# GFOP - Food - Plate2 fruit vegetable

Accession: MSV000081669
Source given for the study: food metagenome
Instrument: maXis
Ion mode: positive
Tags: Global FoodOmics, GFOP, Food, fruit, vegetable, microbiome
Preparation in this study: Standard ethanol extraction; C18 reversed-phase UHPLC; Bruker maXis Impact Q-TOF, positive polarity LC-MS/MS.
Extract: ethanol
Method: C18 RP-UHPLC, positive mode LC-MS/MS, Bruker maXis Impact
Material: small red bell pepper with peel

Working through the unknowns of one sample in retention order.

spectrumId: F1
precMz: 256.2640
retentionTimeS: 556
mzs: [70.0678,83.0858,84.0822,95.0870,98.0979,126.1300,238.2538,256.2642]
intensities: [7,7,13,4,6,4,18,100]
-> The ion is C16H34NO+. A better scan would help confirm this.

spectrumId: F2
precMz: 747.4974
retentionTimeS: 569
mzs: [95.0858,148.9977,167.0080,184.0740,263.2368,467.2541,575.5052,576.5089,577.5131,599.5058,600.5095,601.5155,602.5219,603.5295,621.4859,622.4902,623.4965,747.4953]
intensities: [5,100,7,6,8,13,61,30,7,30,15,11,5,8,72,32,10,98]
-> [M+Na]+ of C41H73O8P; a weak lead is CCCCCC=CCC=CCCCCCCCC(=O)OCC(COP(=O)(O)OCC)OC(=O)CCCCCCCC=CCC=CCCCCC or something close to it. (p = 0.53).
Structure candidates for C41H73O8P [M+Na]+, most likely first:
  43% CCCCCC=CCC=CCCCCCCCC(=O)OCC(COP(=O)(O)OCC)OC(=O)CCCCCCCC=CCC=CCCCCC
  57% other
Fragment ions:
  95.0858: C7H11+
  148.9977: C2H7NaO4P+
  167.0080: C2H9NaO5P+
  747.4953: C41H73NaO8P+ precursor

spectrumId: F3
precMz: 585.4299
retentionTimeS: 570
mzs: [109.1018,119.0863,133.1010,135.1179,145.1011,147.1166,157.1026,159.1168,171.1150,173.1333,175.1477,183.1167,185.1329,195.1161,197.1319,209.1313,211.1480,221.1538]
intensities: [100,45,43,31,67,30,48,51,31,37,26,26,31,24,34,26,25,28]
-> Ion C40H57O3+, likely [M+H]+ of C40H56O3; structure open. Class: Prenol lipids. (p = 0.80).
Structure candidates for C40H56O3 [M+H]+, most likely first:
  24% Antheraxanthin, CC(C=CC=C(C)C=CC1=C(C)CC(O)CC1(C)C)=CC=CC=C(C)C=CC=C(C)C=CC12OC1(C)CC(O)CC2(C)C
  21% capsanthin, CC(C=CC=C(C)C=CC(=O)C1(C)CC(O)CC1(C)C)=CC=CC=C(C)C=CC=C(C)C=CC1=C(C)CC(O)CC1(C)C
  4% CC(=O)CCCC(C)(C)C(=O)C=CC(C)=CC=CC(C)=CC=CC=C(C)C=CC=C(C)C=CC12OC1(C)CCCC2(C)C
  51% other
Fragment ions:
  109.1018: C8H13+
  119.0863: C9H11+
  133.1010: C10H13+
  135.1179: C10H15+
  145.1011: C11H13+
  147.1166: C11H15+
  157.1026: C12H13+
  159.1168: C12H15+
  173.1333: C13H17+
  175.1477: C13H19+
  183.1167: C14H15+
  185.1329: C14H17+
  195.1161: C15H15+
  197.1319: C15H17+
  209.1313: C16H17+
  211.1480: C16H19+
  221.1538: C14H21O2+

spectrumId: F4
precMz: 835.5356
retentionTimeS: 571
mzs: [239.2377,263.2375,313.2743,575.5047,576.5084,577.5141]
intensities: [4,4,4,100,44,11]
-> A weak lead: PI 34:2, C43H79O13P, [M+H]+. (p = 0.57).
Fragment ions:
  239.2377: C16H31O+
  263.2375: C18H31O+
  313.2743: C19H37O3+
  575.5047: C37H67O4+

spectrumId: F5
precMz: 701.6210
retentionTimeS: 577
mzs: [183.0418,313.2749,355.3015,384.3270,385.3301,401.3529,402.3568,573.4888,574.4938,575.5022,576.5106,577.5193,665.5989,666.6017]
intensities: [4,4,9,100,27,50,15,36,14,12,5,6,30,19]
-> Best ion formula, uncertain: C44H81N2O4+. (p = 0.52).
Structure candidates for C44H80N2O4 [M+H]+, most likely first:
  14% CCCCCCC(O)CCCCCCCCCCC(=O)NCc1cccc(CNC(=O)CCCCCCCCCCC(O)CCCCCC)c1
  8% CCCCCCC(O)CCCCCCCCCCC(=O)NCc1ccc(CNC(=O)CCCCCCCCCCC(O)CCCCCC)cc1
  78% other
Fragment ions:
  313.2749: C19H37O3+
  355.3015: C25H39O+
  384.3270: C26H42NO+
  401.3529: C26H45N2O+
  573.4888: C37H65O4+
  575.5022: C37H67O4+
  577.5193: C37H69O4+
  665.5989: C44H77N2O2+ (loss of 2 H2O)

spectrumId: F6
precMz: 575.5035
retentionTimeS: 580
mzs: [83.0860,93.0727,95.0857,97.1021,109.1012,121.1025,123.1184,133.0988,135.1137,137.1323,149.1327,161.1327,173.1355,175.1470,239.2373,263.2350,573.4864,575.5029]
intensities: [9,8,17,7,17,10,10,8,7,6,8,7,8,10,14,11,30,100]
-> Best ion formula, uncertain: C37H67O4+. (p = 0.56).
Fragment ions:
  83.0860: C6H11+
  95.0857: C7H11+
  97.1021: C7H13+
  109.1012: C8H13+
  121.1025: C9H13+
  137.1323: C10H17+
  149.1327: C11H17+
  161.1327: C12H17+
  239.2373: C16H31O+
  575.5029: C37H67O4+ precursor

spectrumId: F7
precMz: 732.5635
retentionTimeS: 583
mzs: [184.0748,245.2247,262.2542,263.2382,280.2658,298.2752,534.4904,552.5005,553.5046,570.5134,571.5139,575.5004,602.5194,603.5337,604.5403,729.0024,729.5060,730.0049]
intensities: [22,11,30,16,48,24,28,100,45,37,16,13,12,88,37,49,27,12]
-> A weak lead: HexCer 34:1;O4, C40H77NO10, [M+H]+. (p = 0.51).
Fragment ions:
  184.0748: C12H10NO+
  262.2542: C18H32N+
  263.2382: C18H31O+
  280.2658: C18H34NO+
  298.2752: C18H36NO2+
  534.4904: C34H64NO3+
  552.5005: C34H66NO4+
  570.5134: C34H68NO5+
  575.5004: C37H67O4+
  602.5194: C38H68NO4+
  603.5337: C39H71O4+
  604.5403: C39H72O4+•

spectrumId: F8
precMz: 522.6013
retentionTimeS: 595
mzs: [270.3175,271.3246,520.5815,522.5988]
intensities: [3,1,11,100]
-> The ion is C36H76N+.

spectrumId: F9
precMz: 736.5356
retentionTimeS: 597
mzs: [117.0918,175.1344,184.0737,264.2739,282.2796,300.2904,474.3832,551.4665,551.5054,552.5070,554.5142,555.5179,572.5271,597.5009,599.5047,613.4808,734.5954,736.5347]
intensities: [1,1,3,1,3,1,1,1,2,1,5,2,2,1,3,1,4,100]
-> By mass alone: 117.0918 C6H13O2+.

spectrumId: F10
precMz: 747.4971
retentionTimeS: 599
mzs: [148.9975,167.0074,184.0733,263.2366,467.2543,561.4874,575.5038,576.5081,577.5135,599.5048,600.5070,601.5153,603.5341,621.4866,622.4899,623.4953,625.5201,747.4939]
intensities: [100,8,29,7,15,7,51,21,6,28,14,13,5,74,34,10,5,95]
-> [M+Na]+ of C41H73O8P; a weak lead is CCCCCC=CCC=CCCCCCCCC(=O)OCC(COP(=O)(O)OCC)OC(=O)CCCCCCCC=CCC=CCCCCC or something close to it. (p = 0.53).
Structure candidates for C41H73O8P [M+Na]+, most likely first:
  43% CCCCCC=CCC=CCCCCCCCC(=O)OCC(COP(=O)(O)OCC)OC(=O)CCCCCCCC=CCC=CCCCCC
  57% other
Fragment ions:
  148.9975: C2H7NaO4P+
  167.0074: C2H9NaO5P+
  184.0733: C9H12O4+•
  625.5201: C39H70NaO4+
  747.4939: C41H73NaO8P+ precursor

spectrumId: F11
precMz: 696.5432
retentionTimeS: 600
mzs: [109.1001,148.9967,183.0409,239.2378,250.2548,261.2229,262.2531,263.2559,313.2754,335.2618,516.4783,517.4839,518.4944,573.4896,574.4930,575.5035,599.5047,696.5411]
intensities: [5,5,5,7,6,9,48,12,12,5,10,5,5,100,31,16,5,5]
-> Best ion formula, uncertain: C40H74NO8+. (p = 0.52).
Fragment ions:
  239.2378: C16H31O+
  250.2548: C17H32N+
  261.2229: C18H29O+
  262.2531: C18H32N+
  313.2754: C19H37O3+
  516.4783: C34H62NO2+
  518.4944: C34H64NO2+
  573.4896: C37H65O4+
  575.5035: C37H67O4+
  599.5047: C39H67O4+ (loss of CH7NO4)
  696.5411: C40H74NO8+ precursor

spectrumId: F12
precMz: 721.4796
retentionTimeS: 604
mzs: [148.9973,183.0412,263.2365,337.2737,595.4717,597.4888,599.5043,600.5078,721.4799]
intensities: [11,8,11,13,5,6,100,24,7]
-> Ion C39H71NaO8P+, likely [M+Na]+ of C39H71O8P; structure open. Class: Glycerophospholipids. (p = 0.87).
Structure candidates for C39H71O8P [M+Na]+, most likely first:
  30% CCC=CCC=CCC=CCCCCCCCC(=O)OC(COC(=O)CCCCCCCCCCCCCCC)COP(=O)(O)OCC
  5% CCCCCC=CCCCCCCCC(=O)OCC(COP(=O)(O)OCC)OC(=O)CCCCCCCC=CCC=CCCCCCC
  4% CCC=CCC=CCC=CCCCCCCCCCC(=O)OC(COC(=O)CCCCCCCCCCCCC)COP(=O)(O)OCC
  61% other
Fragment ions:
  148.9973: C2H7NaO4P+
  597.4888: C37H66NaO4+
  599.5043: C37H68NaO4+
  721.4799: C39H71NaO8P+ precursor

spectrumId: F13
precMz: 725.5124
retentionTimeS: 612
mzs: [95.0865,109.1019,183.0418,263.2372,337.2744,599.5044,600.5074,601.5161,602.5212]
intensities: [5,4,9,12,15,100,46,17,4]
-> Ion C41H74O8P+, likely [M+H]+ of C41H73O8P; structure open. (p = 0.98).
Structure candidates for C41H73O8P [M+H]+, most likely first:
  30% CCCCCC=CCC=CCCCCCCCC(=O)OCC(COP(=O)(O)OCC)OC(=O)CCCCCCCC=CCC=CCCCCC
  9% CCC=CCC=CCC=CCCCCCCCCCC(=O)OC(COC(=O)CCCCCCCC=CCCCCCC)COP(=O)(O)OCC
  61% other
Fragment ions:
  95.0865: C7H11+
  109.1019: C8H13+
  183.0418: C5H12O5P+
  263.2372: C18H31O+
  337.2744: C21H37O3+
  599.5044: C39H67O4+

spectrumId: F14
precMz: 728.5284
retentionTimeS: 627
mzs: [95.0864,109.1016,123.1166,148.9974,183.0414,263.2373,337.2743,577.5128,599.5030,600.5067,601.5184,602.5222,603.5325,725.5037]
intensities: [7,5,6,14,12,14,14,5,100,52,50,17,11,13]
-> By mass alone: 123.1166 C9H15+, 109.1016 C8H13+, 95.0864 C7H11+.

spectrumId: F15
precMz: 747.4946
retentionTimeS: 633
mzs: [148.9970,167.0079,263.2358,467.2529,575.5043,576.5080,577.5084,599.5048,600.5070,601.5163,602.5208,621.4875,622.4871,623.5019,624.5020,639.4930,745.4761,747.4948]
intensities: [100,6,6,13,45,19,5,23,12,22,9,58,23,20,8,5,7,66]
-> [M+Na]+ of C41H73O8P; a weak lead is CCCCCC=CCC=CCCCCCCCC(=O)OCC(COP(=O)(O)OCC)OC(=O)CCCCCCCC=CCC=CCCCCC or something close to it. Class: Glycerophospholipids. (p = 0.50).
Structure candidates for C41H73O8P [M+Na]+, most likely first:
  50% CCCCCC=CCC=CCCCCCCCC(=O)OCC(COP(=O)(O)OCC)OC(=O)CCCCCCCC=CCC=CCCCCC
  7% CCCC=CCC=CCCCCCCCC(=O)OCC(COP(=O)(O)OCC)OC(=O)CCCCCCCCCC=CCC=CCCCCC
  3% CCCCC=CCC=CCCCCCCCC(=O)OCC(COP(=O)(O)OCC)OC(=O)CCCCCCCC=CCC=CCCCCCC
  40% other
Fragment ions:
  148.9970: C2H7NaO4P+
  167.0079: C2H9NaO5P+
  467.2529: C23H41NaO6P+
  623.5019: C39H68NaO4+
  747.4948: C41H73NaO8P+ precursor

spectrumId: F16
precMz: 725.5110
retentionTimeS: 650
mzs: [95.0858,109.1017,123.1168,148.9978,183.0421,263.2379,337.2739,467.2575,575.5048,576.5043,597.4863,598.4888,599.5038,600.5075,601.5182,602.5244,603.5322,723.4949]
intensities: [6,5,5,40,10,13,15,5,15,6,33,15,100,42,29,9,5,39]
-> Ion C41H74O8P+, likely [M+H]+ of C41H73O8P; structure open. (p = 0.88).
Structure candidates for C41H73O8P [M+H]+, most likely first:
  30% CCCCCC=CCC=CCCCCCCCC(=O)OCC(COP(=O)(O)OCC)OC(=O)CCCCCCCC=CCC=CCCCCC
  7% CCC=CCC=CCC=CCCCCCCCCCC(=O)OC(COC(=O)CCCCCCCC=CCCCCCC)COP(=O)(O)OCC
  3% CCCCC=CCC=CCCCCCCCC(=O)OCC(COP(=O)(O)OCC)OC(=O)CCCCCCCC=CCC=CCCCCCC
  60% other
Fragment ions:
  95.0858: C7H11+
  109.1017: C8H13+
  123.1168: C9H15+
  183.0421: C5H12O5P+
  263.2379: C18H31O+
  337.2739: C21H37O3+
  467.2575: C25H40O6P+
  575.5048: C37H67O4+
  599.5038: C39H67O4+
  601.5182: C39H69O4+
  603.5322: C39H71O4+

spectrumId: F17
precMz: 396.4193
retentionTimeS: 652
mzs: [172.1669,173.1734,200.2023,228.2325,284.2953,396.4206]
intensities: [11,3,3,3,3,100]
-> Ion C26H54NO+, likely [M+H]+ of C26H53NO; structure open.

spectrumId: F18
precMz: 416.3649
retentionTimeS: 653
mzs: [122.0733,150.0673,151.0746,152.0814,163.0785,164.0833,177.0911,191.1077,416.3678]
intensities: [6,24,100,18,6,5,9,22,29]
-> Tentative formulas, best first: C26H46N3O+ (score 0.24, explains 78%).

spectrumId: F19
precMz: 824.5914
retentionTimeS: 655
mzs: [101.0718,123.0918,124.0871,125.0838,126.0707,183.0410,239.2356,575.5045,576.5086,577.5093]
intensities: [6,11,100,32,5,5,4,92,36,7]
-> By mass alone: 123.0918 C7H11N2+, 101.0718 C4H9N2O+.

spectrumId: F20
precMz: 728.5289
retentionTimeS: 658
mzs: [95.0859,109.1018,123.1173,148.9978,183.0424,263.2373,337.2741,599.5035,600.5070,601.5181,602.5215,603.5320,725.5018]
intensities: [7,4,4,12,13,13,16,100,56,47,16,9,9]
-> Tentative formulas, best first: C38H75NNaO10+ (score 0.10, explains 92%). By mass alone: 95.0859 C7H11+.

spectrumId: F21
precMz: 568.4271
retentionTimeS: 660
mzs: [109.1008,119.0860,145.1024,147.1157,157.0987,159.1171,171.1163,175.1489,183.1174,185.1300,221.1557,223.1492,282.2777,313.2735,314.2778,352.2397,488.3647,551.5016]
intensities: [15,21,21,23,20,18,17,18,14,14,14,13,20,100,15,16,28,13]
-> By mass alone: 159.1171 C12H15+, 145.1024 C11H13+, 119.0860 C9H11+, 109.1008 C8H13+.

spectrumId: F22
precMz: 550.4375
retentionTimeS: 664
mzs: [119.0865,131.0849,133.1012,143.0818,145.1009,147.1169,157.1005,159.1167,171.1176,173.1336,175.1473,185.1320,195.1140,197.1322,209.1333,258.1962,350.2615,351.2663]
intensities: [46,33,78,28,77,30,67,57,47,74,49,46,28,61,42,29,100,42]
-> By mass alone: 173.1336 C13H17+, 171.1176 C13H15+, 159.1167 C12H15+, 147.1169 C11H15+, 145.1009 C11H13+, 133.1012 C10H13+, 119.0865 C9H11+.

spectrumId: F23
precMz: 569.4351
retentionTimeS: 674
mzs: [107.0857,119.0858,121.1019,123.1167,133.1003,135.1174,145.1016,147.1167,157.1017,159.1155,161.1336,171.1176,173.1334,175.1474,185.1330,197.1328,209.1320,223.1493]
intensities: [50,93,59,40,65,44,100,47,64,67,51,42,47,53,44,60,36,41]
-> Likely Zeaxanthin, CC(C=CC=C(C)C=CC1=C(C)CC(O)CC1(C)C)=CC=CC=C(C)C=CC=C(C)C=CC1=C(C)CC(O)CC1(C)C or a close isomer (C40H56O2, [M+H]+). Class: Prenol lipids. (p = 0.76).
Structure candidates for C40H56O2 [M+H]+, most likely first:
  41% Zeaxanthin, CC(C=CC=C(C)C=CC1=C(C)CC(O)CC1(C)C)=CC=CC=C(C)C=CC=C(C)C=CC1=C(C)CC(O)CC1(C)C
  3% Isozeaxanthin, CC(C=CC=C(C)C=CC1=C(C)C(O)CCC1(C)C)=CC=CC=C(C)C=CC=C(C)C=CC1=C(C)C(O)CCC1(C)C
  56% other
Fragment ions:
  107.0857: C8H11+
  119.0858: C9H11+
  121.1019: C9H13+
  123.1167: C9H15+
  133.1003: C10H13+
  135.1174: C10H15+
  145.1016: C11H13+
  147.1167: C11H15+
  157.1017: C12H13+
  161.1336: C12H17+
  171.1176: C13H15+
  173.1334: C13H17+
  175.1474: C13H19+
  185.1330: C14H17+
  197.1328: C15H17+
  209.1320: C16H17+
  223.1493: C17H19+

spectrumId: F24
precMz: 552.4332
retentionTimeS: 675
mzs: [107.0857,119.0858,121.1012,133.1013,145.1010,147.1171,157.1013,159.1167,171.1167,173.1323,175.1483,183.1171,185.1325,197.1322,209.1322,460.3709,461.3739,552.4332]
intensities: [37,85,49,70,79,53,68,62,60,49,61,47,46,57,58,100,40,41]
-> By mass alone: 173.1323 C13H17+, 171.1167 C13H15+, 159.1167 C12H15+, 157.1013 C12H13+, 147.1171 C11H15+, 145.1010 C11H13+, 133.1013 C10H13+, 121.1012 C9H13+, 119.0858 C9H11+, 107.0857 C8H11+.

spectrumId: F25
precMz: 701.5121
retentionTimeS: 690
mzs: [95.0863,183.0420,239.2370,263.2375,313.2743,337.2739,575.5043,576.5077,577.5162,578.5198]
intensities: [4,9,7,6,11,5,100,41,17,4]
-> [M+H]+ of C39H73O8P; a weak lead is 1-palmitoyl-2-linoleoyl-glycero-3-phosphoethanol, CCCCCC=CCC=CCCCCCCCC(=O)OC(COC(=O)CCCCCCCCCCCCCCC)COP(=O)(O)OCC or something close to it. (p = 0.56).
Structure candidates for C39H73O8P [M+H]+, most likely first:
  56% 1-palmitoyl-2-linoleoyl-glycero-3-phosphoethanol, CCCCCC=CCC=CCCCCCCCC(=O)OC(COC(=O)CCCCCCCCCCCCCCC)COP(=O)(O)OCC
  13% CCCCCC=CCC=CCCCCCCCC(=O)OCC(COP(=O)(O)OCC)OC(=O)CCCCCCCCCCCCCCC
  3% CCCCCC=CCC=CCCCCCCCC(=O)OC(COC(=O)C(C)CCCCCCCCCCCCC)COP(=O)(O)OCC
  28% other
Fragment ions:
  95.0863: C7H11+
  183.0420: C5H12O5P+
  239.2370: C16H31O+
  263.2375: C18H31O+
  313.2743: C19H37O3+
  337.2739: C21H37O3+
  575.5043: C37H67O4+
  577.5162: C37H69O4+
